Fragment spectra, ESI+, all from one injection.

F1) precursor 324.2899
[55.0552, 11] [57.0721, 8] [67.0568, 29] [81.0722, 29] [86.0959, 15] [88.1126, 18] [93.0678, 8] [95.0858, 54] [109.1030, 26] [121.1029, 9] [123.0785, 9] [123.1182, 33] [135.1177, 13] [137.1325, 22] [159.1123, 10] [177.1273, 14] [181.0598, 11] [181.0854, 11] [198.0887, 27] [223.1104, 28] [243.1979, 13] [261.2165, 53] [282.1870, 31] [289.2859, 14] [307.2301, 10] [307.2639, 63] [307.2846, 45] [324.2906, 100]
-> Ion formula probably C20H38NO2+. RT = 239 s

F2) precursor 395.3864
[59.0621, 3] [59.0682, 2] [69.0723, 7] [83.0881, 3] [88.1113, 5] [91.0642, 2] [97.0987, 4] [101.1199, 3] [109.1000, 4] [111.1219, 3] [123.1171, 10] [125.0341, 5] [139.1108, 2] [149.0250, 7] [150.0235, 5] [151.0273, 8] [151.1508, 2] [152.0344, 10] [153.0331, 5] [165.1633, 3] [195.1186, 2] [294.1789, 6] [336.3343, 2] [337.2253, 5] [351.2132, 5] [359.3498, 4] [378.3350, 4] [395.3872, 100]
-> Ion formula probably C26H51O2+. RT = 226 s

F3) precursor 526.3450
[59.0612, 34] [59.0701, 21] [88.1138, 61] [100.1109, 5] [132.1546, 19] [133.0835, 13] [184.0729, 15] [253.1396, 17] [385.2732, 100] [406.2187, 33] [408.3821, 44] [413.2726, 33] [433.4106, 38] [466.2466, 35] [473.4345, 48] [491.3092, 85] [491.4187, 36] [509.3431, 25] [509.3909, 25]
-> Losses from the precursor: H2O + NH3 to 491.3092. Fragments with one fitting formula: 59.0612 C2H7N2+. No confident formula. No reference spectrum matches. RT = 222 s

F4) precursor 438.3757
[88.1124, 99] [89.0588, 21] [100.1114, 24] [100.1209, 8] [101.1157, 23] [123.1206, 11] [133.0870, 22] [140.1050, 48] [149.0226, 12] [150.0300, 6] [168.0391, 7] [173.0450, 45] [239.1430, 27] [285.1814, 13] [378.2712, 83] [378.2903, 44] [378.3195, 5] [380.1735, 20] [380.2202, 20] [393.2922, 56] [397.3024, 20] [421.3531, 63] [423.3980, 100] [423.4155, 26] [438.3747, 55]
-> Fragments with one fitting formula: 100.1114 C6H14N+, 89.0588 C4H9O2+, 88.1124 C5H14N+. Commonly read as 89.0588 (polyethylene glycol unit), though other structures fit. No confident formula. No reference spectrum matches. RT = 260 s

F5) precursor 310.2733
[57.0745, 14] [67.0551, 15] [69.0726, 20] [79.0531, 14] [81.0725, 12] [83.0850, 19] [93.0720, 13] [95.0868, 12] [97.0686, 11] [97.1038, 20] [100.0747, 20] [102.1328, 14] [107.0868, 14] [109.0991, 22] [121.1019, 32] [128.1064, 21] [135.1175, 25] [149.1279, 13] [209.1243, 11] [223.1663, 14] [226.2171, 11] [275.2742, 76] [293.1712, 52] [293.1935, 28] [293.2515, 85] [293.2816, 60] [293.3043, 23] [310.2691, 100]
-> Composition C19H36NO2+; not identified further. RT = 210 s

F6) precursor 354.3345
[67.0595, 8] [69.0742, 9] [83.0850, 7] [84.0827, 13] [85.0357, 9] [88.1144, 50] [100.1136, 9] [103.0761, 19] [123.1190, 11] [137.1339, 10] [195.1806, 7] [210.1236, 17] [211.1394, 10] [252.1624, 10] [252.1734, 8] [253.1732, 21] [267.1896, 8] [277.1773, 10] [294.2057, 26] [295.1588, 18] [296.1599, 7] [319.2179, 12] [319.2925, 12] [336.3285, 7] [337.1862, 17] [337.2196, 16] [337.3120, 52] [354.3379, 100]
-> Ion formula probably C22H44NO2+. RT = 216 s

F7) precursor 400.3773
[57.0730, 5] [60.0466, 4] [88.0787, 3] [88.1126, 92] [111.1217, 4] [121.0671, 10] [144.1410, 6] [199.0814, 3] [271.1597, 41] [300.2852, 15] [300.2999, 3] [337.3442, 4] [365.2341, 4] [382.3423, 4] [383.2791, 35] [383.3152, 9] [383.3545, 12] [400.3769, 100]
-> Composition C24H50NO3+; not identified further. RT = 260 s

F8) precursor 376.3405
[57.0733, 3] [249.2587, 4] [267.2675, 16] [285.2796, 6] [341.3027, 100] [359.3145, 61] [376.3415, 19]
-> Composition C21H46NO4+; not identified further. Another ion of the same compound would help confirm this. RT = 221 s

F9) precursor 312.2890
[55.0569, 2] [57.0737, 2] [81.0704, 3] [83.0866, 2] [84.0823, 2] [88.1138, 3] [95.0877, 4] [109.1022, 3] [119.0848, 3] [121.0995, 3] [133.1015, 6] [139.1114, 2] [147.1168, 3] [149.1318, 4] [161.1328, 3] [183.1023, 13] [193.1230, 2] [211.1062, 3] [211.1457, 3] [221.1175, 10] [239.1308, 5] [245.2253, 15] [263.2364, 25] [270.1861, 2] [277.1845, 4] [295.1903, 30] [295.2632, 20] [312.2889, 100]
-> Composition C19H38NO2+; not identified further. RT = 251 s

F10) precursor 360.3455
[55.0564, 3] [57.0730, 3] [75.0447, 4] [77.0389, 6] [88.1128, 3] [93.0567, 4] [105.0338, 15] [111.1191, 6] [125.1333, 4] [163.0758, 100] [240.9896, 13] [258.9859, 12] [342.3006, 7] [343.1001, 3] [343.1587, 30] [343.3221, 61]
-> Composition C21H46NO3+; not identified further. RT = 211 s

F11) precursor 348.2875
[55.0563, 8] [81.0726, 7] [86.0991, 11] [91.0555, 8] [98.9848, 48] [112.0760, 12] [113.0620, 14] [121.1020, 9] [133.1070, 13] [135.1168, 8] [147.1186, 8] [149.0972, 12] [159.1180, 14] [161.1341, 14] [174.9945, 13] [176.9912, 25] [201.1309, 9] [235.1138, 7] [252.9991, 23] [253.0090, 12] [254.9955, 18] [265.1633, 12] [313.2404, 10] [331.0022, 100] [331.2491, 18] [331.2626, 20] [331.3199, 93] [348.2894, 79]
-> Ion formula probably C22H38NO2+. RT = 232 s

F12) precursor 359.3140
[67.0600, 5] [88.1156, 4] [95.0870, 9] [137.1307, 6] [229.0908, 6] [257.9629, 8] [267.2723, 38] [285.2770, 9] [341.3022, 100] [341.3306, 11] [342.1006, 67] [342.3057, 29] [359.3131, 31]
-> Composition C21H43O4+; not identified further. This scan alone may not settle the call. RT = 220 s

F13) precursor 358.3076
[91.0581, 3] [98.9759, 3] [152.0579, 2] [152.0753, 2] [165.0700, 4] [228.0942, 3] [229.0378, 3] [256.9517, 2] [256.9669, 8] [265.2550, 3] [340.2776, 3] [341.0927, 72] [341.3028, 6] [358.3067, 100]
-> Ion formula probably C22H41NNaO+. Another ion of the same compound would help confirm this. RT = 226 s

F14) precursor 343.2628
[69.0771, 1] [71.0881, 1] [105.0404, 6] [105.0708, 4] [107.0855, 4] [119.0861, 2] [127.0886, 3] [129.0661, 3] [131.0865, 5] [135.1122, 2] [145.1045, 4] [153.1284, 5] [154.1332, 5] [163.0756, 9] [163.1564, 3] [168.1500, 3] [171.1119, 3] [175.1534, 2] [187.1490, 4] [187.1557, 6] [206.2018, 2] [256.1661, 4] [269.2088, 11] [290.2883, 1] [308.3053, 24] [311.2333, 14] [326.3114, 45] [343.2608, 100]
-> Fragments with one fitting formula: 154.1332 C8H16N3+, 131.0865 C10H11+, 119.0861 C9H11+, 107.0855 C8H11+, 105.0708 C8H9+. No confident formula. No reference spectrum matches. RT = 226 s

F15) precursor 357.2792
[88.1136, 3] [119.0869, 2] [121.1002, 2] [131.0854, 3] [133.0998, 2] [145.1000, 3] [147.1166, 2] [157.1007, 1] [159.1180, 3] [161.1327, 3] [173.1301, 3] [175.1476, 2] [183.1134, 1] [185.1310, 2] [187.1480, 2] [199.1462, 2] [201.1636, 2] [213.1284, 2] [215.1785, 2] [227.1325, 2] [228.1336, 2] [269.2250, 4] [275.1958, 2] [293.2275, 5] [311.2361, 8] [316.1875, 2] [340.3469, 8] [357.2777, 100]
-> Ion formula probably C24H37O2+. RT = 259 s

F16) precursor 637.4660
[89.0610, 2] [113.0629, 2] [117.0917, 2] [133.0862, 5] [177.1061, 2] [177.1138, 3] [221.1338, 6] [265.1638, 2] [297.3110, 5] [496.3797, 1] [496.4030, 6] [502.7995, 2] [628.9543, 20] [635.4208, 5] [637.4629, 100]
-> Fragments with one fitting formula: 133.0862 C6H13O3+, 117.0917 C6H13O2+. Commonly read as 133.0862 (polyethylene glycol unit), though other structures fit. No confident formula. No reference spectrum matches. RT = 209 s

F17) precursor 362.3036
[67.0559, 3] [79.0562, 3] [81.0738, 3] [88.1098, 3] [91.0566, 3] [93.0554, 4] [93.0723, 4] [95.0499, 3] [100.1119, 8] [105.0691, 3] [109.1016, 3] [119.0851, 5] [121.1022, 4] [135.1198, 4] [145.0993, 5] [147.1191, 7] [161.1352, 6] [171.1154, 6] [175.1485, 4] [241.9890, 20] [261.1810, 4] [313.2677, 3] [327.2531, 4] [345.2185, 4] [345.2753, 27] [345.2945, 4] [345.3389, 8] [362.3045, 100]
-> Composition C23H40NO2+; not identified further. RT = 253 s

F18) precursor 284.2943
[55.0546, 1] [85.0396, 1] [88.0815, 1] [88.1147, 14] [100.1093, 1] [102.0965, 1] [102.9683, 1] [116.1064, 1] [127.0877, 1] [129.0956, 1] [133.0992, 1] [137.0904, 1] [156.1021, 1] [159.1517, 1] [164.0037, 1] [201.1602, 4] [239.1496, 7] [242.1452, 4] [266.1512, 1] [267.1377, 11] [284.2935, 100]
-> Ion formula probably C18H38NO+. This scan alone may not settle the call. RT = 208 s

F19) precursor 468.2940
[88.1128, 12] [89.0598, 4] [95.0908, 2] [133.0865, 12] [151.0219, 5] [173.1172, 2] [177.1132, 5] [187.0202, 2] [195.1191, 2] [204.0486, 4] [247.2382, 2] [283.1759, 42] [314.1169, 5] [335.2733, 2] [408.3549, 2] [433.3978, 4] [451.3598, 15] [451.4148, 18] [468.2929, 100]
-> Fragments with one fitting formula: 133.0865 C6H13O3+, 89.0598 C4H9O2+, 88.1128 C5H14N+. Commonly read as 133.0865 (polyethylene glycol unit), though other structures fit. No confident formula. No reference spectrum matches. RT = 221 s

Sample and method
Sample origin: Mus musculus
Genotype: db/db
Enos background: +/+
Health: diabetic
Material: kidney
Study: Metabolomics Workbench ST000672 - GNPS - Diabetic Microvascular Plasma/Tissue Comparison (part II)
Keywords: Metabolomics Workbench, ST000672, MS analysis
